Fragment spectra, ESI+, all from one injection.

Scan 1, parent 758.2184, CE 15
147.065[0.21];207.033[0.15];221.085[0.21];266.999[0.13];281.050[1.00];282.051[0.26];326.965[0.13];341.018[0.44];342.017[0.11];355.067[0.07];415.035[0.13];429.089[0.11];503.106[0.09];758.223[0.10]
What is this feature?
Likely siloxane background ion. (p = 0.95). RT = 588 s

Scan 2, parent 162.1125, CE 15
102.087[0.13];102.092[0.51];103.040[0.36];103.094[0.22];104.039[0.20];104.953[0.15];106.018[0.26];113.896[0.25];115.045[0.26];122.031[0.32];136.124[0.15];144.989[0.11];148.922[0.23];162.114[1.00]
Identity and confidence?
Ion formula C7H16NO3+; adduct and structure open. A better scan would help confirm this. Much of the strong signal is not assigned to this ion. RT = 600 s

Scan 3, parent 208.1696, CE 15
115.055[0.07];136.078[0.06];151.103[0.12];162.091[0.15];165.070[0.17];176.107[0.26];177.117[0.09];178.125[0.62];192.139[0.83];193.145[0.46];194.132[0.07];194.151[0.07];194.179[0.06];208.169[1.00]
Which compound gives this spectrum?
Best ion formula, uncertain: C13H22NO+. Another ion of the same compound would help confirm this. RT = 615 s

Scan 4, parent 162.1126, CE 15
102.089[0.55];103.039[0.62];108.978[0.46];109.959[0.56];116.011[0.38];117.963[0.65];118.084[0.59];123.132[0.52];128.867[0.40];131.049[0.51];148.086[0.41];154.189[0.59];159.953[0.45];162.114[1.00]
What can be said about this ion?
Ion formula C7H16NO3+; adduct and structure open. A better scan would help confirm this. Much of the strong signal is not assigned to this ion. RT = 617 s

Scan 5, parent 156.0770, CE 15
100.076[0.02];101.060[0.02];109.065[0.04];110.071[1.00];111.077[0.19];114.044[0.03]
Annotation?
[M+H]+ of C6H9N3O2; best candidate, uncertain: histidine, NC(Cc1c[nH]cn1)C(=O)O. Class: Carboxylic acids and derivatives. (p = 0.61). RT = 621 s.
Peak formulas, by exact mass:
m/z 110.071 C5H8N3+
Structure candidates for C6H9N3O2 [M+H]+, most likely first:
histidine, NC(Cc1c[nH]cn1)C(=O)O (0.61)
Cc1ncc(N)n1CC(=O)O (in silico) (0.07)
not listed (0.32)

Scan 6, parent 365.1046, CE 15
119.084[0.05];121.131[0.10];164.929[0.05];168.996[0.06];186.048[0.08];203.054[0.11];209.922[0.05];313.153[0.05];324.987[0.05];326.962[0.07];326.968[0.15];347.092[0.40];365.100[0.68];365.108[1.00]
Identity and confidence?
Best ion formula, uncertain: C12H22NaO11+. RT = 627 s

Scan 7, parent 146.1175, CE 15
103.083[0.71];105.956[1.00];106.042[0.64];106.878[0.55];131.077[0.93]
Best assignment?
Best ion formula, uncertain: C7H16NO2+. Much of the strong signal is not assigned to this ion. RT = 629 s

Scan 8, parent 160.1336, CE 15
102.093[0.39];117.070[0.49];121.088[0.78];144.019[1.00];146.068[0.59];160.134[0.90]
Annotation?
Best ion formula, uncertain: C8H18NO2+. A better scan would help confirm this. Much of the strong signal is not assigned to this ion. RT = 642 s

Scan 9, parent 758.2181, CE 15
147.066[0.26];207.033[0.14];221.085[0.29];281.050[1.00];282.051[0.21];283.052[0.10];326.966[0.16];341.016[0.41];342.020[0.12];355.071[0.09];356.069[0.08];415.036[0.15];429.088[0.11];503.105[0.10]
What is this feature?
Likely siloxane background ion. (p = 0.95). RT = 646 s

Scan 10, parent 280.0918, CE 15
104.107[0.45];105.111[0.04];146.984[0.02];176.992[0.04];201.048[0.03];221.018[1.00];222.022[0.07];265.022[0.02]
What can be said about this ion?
[M+Na]+ of C8H20NO6P; best candidate, uncertain: Glycero-3-phosphocholine, C[N+](C)(C)CCOP(=O)([O-])OCC(O)CO. Class: Glycerophospholipids. (p = 0.67). RT = 649 s.
Peak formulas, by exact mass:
m/z 221.018 C5H11NaO6P+
m/z 176.992 C3H7NaO5P+
m/z 104.107 C5H14NO+
Structure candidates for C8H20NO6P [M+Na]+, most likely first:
Glycero-3-phosphocholine, C[N+](C)(C)CCOP(=O)([O-])OCC(O)CO (0.67)
beta-glycerylphosphocholine, C[N+](C)(C)CCOP(=O)([O-])OC(CO)CO (0.09)
not listed (0.24)

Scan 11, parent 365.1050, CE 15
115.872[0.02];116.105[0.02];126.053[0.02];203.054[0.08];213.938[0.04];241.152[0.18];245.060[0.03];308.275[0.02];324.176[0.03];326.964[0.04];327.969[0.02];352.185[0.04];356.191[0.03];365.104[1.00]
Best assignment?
Best ion formula, uncertain: C12H22NaO11+. A better scan would help confirm this. RT = 657 s

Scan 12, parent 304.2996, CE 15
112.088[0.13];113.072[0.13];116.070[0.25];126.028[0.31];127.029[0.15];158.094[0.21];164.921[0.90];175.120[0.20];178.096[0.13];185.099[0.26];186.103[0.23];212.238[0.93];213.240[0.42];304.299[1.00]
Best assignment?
Tentatively Benzododecinium, CCCCCCCCCCCC[N+](C)(C)Cc1ccccc1 or a related isomer (C21H38N, [M]+). Much of the strong signal is not assigned to this ion. RT = 657 s

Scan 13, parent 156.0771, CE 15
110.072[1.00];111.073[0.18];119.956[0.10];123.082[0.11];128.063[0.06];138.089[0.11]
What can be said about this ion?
[M+H]+ of C6H9N3O2; best candidate, uncertain: histidine, NC(Cc1c[nH]cn1)C(=O)O. (p = 0.53). RT = 659 s.
Peak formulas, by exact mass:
m/z 110.072 C5H8N3+
Structure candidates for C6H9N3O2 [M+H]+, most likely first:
histidine, NC(Cc1c[nH]cn1)C(=O)O (0.53)
not listed (0.47)

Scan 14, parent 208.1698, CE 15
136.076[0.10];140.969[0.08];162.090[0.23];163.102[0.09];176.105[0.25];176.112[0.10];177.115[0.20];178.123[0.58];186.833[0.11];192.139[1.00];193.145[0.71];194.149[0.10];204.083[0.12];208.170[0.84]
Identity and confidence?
Best ion formula, uncertain: C13H22NO+. A better scan would help confirm this. (p = 0.85). RT = 666 s.
Peak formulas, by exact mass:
m/z 208.170 precursor
m/z 193.145 C12H19NO+•
m/z 192.139 C12H18NO+
m/z 178.123 C11H16NO+
m/z 136.076 C8H10NO+

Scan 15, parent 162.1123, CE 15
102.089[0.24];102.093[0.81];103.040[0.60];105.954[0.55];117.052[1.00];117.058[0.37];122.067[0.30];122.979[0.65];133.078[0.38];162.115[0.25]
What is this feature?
Best ion formula, uncertain: C7H16NO3+. Much of the strong signal is not assigned to this ion. RT = 671 s

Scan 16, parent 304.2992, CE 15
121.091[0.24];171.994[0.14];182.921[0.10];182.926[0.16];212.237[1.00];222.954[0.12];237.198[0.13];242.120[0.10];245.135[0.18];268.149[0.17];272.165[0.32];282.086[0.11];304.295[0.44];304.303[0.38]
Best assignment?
Tentatively Benzododecinium, CCCCCCCCCCCC[N+](C)(C)Cc1ccccc1 or a related isomer (C21H38N, [M]+). RT = 673 s

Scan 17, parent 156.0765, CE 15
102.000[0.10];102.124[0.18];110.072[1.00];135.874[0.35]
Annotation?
C6H10N3O2+; most likely C6H9N3O2 as [M+H]+. No structure assigned. (p = 0.88). RT = 674 s.
Peak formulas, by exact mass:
m/z 110.072 C5H8N3+
Structure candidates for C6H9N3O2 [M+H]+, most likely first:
histidine, NC(Cc1c[nH]cn1)C(=O)O (0.14)
Cc1ncc(N)n1CC(=O)O (in silico) (0.10)
3-(1-Pyrazolyl)-alanine, NC(Cn1cccn1)C(=O)O (0.04)
not listed (0.72)

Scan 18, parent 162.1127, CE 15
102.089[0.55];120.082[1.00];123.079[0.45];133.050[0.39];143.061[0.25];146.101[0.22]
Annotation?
Ion formula C7H16NO3+; adduct and structure open. A better scan would help confirm this. Much of the strong signal is not assigned to this ion. RT = 686 s

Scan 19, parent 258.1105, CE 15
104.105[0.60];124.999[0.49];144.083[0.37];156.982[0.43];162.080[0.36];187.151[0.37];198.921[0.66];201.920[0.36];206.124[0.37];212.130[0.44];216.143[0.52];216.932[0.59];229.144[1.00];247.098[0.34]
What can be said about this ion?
Ion formula C8H21NO6P+; adduct and structure open. A better scan would help confirm this. Much of the strong signal is not assigned to this ion. The spectrum may be mixed. RT = 687 s

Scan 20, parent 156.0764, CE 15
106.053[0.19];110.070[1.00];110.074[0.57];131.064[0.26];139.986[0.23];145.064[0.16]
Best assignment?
Best ion formula, uncertain: C6H10N3O2+. A better scan would help confirm this. RT = 690 s

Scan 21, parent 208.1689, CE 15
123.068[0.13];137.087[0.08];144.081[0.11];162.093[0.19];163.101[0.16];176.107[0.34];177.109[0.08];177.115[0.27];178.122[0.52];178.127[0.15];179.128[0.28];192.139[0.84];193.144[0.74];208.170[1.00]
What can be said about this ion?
Best ion formula, uncertain: C13H22NO+. A better scan would help confirm this. RT = 699 s

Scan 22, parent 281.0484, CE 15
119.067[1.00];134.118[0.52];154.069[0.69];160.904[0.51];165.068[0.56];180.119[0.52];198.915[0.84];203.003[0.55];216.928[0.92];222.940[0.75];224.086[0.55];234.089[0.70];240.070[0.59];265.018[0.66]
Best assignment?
Precursor loses C6H6 to 203.003. Formula: undetermined. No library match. RT = 699 s

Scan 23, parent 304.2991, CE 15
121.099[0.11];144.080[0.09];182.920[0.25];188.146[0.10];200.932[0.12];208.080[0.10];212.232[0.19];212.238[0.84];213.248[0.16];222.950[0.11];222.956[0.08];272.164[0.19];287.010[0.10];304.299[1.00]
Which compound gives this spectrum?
Tentatively Benzododecinium, CCCCCCCCCCCC[N+](C)(C)Cc1ccccc1 or a related isomer (C21H38N, [M]+). RT = 706 s

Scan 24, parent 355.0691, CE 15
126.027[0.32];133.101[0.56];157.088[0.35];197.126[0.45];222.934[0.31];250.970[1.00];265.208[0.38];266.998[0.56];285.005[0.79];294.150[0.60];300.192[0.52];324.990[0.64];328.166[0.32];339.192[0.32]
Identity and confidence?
Small ions: 133.101 C10H13+. Formula: undetermined. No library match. RT = 708 s

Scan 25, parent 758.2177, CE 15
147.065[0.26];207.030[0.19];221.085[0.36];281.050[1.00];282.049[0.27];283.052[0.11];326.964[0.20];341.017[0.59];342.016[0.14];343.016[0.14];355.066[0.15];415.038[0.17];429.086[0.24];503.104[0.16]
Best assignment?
Likely siloxane background ion. (p = 0.95). RT = 710 s

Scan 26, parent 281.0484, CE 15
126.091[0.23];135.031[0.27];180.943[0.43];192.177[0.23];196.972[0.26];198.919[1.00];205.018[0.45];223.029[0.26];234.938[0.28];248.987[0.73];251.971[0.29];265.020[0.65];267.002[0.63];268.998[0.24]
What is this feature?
Formula: undetermined. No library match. RT = 715 s

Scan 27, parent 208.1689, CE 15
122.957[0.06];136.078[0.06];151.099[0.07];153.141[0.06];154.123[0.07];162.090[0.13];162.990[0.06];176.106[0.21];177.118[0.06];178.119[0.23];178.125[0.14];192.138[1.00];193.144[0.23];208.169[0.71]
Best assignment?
Best ion formula, uncertain: C13H22NO+. A better scan would help confirm this. (p = 0.80). RT = 716 s.
Peak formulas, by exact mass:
m/z 208.169 precursor
m/z 192.138 C12H18NO+
m/z 154.123 C9H16NO+

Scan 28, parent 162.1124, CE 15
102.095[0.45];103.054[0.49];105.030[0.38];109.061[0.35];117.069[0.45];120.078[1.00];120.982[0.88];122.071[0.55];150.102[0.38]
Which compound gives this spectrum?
Best ion formula, uncertain: C7H16NO3+. Much of the strong signal is not assigned to this ion. RT = 720 s

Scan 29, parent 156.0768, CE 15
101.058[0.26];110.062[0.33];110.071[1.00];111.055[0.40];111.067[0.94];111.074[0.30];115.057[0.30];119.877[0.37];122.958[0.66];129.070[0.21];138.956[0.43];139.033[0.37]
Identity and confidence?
Best ion formula, uncertain: C6H10N3O2+. Much of the strong signal is not assigned to this ion. RT = 722 s

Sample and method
MS platform: Waters SYNAPT G2-S
